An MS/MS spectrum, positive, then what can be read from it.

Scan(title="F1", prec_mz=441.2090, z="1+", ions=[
    (69.0698,1),
    (87.0437,1),
    (93.0698,1),
    (107.0856,1),
    (115.0746,1),
    (119.0850,1),
    (129.0544,4,"C6H9O3+"),
    (147.0653,4,"C6H11O4+"),
    (149.0233,4,"C8H5O3+"),
    (169.0469,1),
    (183.1013,5,"C10H15O3+"),
    (185.1317,1),
    (189.0899,1),
    (193.0492,9,"C10H9O4+"),
    (201.1118,5,"C10H17O4+"),
    (212.9952,1),
    (217.0859,2,"C13H13O3+"),
    (223.0939,11,"C10H16NaO4+"),
    (235.0972,1),
    (241.1045,34,"C10H18NaO5+"),
    (253.1057,1),
    (255.0861,3,"C12H15O6+ loss of C8H19NaO3"),
    (261.1125,1),
    (273.1691,1,"C14H25O5+ loss of C6H9NaO4"),
    (279.1229,2),
    (295.1516,15,"C14H24NaO5+ loss of C6H10O4"),
    (304.3452,1),
    (313.1634,3,"C16H25O6+ loss of C4H9NaO3"),
    (323.1484,3,"C17H23O6+ loss of C3H11NaO3"),
    (369.1526,2),
    (377.1734,1),
    (379.1405,1),
    (434.7581,1),
    (441.2090,100,"precursor")
])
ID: [M+Na]+ of C20H34O9; a weak lead is (AA-BD)2 linear, O=C(O)CCCCC(=O)OCCCCOC(=O)CCCCC(=O)OCCCCO or something close to it. Elutes at 739 s.
Possible structures for C20H34O9 [M+Na]+ (probability): (AA-BD)2 linear, O=C(O)CCCCC(=O)OCCCCOC(=O)CCCCC(=O)OCCCCO 0.37; other 0.63

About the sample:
Source given for the study: environmental samples
MS platform: Q Exactive
Preparation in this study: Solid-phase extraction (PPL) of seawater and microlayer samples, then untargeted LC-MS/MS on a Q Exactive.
Setting: seaspray mesocosm
Extract: solid-phase extraction (PPL)
Material: filter
Project: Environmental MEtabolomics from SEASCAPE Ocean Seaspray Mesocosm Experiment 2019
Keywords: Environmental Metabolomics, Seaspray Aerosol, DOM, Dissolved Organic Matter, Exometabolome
